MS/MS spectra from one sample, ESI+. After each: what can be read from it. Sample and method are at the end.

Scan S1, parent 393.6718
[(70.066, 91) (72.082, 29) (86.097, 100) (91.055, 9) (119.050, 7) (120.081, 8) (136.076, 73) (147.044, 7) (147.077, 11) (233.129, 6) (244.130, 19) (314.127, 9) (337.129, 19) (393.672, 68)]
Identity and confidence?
Low-mass fragments fit 147.077 C5H11N2O3+, 136.076 C8H10NO+, 120.081 C8H10N+, 86.097 C5H12N+. It comes off at 8.1 min.

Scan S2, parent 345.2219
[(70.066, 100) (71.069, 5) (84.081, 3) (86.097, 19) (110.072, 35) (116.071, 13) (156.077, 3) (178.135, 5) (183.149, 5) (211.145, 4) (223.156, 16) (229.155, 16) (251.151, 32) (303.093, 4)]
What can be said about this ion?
Low-mass fragments fit 116.071 C5H10NO2+, 110.072 C5H8N3+, 86.097 C5H12N+. It comes off at 8.1 min.

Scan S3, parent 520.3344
[(70.066, 65) (72.082, 8) (84.082, 8) (86.097, 18) (89.061, 100)[C4H9O2+] (120.081, 7) (129.103, 8) (133.086, 63)[C6H13O3+] (136.076, 17) (394.196, 15) (475.728, 22) (476.231, 16) (511.721, 33) (512.221, 25)]
Which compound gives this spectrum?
Tentative composition C22H50NO12+. Estimated probability 0.81. It comes off at 8.0 min.

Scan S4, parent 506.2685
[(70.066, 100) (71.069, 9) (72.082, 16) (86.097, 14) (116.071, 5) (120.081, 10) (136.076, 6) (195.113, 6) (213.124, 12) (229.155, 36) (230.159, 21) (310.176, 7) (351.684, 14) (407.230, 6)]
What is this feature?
Low-mass fragments fit 136.076 C8H10NO+, 120.081 C8H10N+, 116.071 C5H10NO2+, 86.097 C5H12N+. It comes off at 8.0 min.

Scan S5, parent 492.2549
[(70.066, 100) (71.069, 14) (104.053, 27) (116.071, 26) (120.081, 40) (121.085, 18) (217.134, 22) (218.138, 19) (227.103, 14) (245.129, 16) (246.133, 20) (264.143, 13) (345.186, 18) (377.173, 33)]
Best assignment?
C24H35N4O7+; most likely C24H34N4O7 as [M+H]+. No structure assigned. The selected precursor is its M+1 isotope peak. Estimated probability 0.77. It comes off at 8.0 min.

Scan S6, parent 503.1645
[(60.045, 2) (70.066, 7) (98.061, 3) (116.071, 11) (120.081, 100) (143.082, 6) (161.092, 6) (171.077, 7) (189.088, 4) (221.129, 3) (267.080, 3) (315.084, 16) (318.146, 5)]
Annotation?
Candidate ion formulas, none certain: C22H28N2NaO10+, score 0.12. Low-mass fragments fit 171.077 C7H11N2O3+, 161.092 C6H13N2O3+, 143.082 C6H11N2O2+, 120.081 C8H10N+, 116.071 C5H10NO2+. It comes off at 7.9 min.

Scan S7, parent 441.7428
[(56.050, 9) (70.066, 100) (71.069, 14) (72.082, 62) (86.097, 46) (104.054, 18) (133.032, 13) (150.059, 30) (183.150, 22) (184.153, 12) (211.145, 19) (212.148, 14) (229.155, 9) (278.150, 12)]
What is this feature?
Low-mass fragments fit 86.097 C5H12N+. It comes off at 7.8 min.

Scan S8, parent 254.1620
[(70.066, 7)[C4H8N+] (86.097, 12)[C5H12N+] (167.119, 4)[C9H15N2O+] (183.150, 4)[C10H19N2O+] (194.129, 16)[C10H16N3O+] (195.113, 84)[C10H15N2O2+] (237.136, 9)[C11H17N4O2+] (254.162, 100)[C11H20N5O2+ (precursor)]]
Annotation?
[M+H]+ of C11H19N5O2; a weak lead is Verpacamide A, NC(N)=NCCCC1NC(=O)C2CCCN2C1=O or something close to it. Estimated probability 0.59. It comes off at 7.8 min.
Ranked candidates for C11H19N5O2 [M+H]+: 0.59 Verpacamide A, NC(N)=NCCCC1NC(=O)C2CCCN2C1=O; 0.41 not listed

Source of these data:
Organism or sample type: Pseudomonas putida
Instrument: Q Exactive
Preparation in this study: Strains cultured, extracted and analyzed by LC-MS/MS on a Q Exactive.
Strain: 16YSM-E48
Title: Tiny Earth JGI strains Batch 1
Repository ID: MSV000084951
